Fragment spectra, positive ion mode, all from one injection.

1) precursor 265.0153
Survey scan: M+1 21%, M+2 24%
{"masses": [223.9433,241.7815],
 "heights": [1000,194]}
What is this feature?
Reads as inorganic or metal-containing ion. This scan alone may not settle the call. Retention time: 609 s. Energy setting: 35.

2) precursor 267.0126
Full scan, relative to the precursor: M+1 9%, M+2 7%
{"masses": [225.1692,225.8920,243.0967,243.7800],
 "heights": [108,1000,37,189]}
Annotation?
Reads as inorganic or metal-containing ion. Retention time: 611 s. Energy setting: 35.

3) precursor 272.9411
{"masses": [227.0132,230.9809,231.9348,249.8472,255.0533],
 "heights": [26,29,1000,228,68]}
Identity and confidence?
Reads as inorganic or metal-containing ion. Retention time: 617 s. Energy setting: 35.

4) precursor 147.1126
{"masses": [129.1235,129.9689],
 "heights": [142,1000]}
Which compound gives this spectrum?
Ion formula probably C6H15N2O2+. Much of the strong signal is not assigned to this ion. Retention time: 625 s. Energy setting: 35.

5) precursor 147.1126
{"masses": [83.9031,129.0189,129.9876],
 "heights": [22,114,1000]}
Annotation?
Composition C6H15N2O2+; not identified further. Much of the strong signal is not assigned to this ion. Retention time: 628 s. Energy setting: 35.

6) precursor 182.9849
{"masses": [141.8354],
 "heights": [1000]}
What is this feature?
Reads as inorganic or metal-containing ion. This scan alone may not settle the call. The spectrum may be mixed. Retention time: 628 s. Energy setting: 35.

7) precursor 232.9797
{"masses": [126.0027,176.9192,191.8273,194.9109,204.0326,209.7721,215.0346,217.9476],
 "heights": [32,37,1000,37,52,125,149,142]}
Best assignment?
Reads as inorganic or metal-containing ion. Retention time: 629 s. Energy setting: 35.

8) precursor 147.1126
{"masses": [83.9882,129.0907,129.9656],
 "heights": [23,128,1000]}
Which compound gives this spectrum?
Composition C6H15N2O2+; not identified further. Much of the strong signal is not assigned to this ion. The spectrum may be mixed. Retention time: 631 s. Energy setting: 35.

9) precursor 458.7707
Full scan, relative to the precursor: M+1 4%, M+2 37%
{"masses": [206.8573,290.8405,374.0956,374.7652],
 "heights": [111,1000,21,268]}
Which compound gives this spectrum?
Reads as inorganic or metal-containing ion. Retention time: 638 s. Energy setting: 35.

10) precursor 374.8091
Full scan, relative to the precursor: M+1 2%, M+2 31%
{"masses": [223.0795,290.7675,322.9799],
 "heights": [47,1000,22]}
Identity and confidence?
Reads as inorganic or metal-containing ion. Retention time: 638 s. Energy setting: 35.

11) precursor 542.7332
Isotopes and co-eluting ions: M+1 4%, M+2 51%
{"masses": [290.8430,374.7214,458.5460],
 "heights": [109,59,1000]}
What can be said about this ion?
Reads as inorganic or metal-containing ion. This scan alone may not settle the call. Retention time: 640 s. Energy setting: 35.

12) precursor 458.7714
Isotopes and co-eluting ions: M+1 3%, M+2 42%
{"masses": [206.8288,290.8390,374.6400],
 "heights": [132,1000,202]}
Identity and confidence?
Reads as inorganic or metal-containing ion. This scan alone may not settle the call. Retention time: 641 s. Energy setting: 35.

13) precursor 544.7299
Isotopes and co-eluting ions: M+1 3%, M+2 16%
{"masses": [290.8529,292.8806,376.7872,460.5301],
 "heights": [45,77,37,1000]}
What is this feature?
Reads as inorganic or metal-containing ion. Retention time: 643 s. Energy setting: 35.

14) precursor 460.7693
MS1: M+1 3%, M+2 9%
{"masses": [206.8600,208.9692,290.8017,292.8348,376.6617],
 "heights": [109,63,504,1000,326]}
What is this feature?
Reads as inorganic or metal-containing ion. Retention time: 645 s. Energy setting: 35.

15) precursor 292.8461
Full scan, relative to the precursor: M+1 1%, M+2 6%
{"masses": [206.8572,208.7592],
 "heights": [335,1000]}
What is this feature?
Reads as inorganic or metal-containing ion. Retention time: 646 s. Energy setting: 35.

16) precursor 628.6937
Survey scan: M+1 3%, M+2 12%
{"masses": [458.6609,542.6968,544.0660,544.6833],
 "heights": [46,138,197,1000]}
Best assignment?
Reads as inorganic or metal-containing ion. Retention time: 646 s. Energy setting: 35.

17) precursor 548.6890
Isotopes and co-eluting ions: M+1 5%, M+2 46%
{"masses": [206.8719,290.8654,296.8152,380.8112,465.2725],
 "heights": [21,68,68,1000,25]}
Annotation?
Reads as inorganic or metal-containing ion. Retention time: 650 s. Energy setting: 35.

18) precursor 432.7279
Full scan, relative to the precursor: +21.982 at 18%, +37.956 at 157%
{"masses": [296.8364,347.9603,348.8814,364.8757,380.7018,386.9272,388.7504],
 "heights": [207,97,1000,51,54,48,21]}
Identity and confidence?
Reads as inorganic or metal-containing ion. Retention time: 655 s. Energy setting: 35.

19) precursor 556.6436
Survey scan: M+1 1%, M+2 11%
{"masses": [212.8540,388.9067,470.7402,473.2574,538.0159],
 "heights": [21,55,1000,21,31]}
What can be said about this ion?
Reads as inorganic or metal-containing ion. Retention time: 657 s. Energy setting: 35.

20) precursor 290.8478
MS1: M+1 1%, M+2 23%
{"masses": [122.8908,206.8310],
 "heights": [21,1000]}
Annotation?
Reads as inorganic or metal-containing ion. This scan alone may not settle the call. Retention time: 660 s. Energy setting: 35.

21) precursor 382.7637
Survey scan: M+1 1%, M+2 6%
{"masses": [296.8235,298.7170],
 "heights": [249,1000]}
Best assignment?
Reads as inorganic or metal-containing ion. Retention time: 662 s. Energy setting: 35.

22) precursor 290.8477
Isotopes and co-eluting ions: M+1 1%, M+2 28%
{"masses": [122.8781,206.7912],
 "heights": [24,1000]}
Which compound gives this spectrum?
Reads as inorganic or metal-containing ion. This scan alone may not settle the call. Retention time: 663 s. Energy setting: 35.

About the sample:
Listed for the study as a whole: Petroselinum crispum, blank sample
Mass spectrometer: LTQ-FT (Thermo Fisher Scientific)
Run details: treatment: cultivation shelf grown; tissue: shoot; cultivar: Paramount; organism: Petroselinum crispum
Title: LC-MS analysis of parsley
Accession: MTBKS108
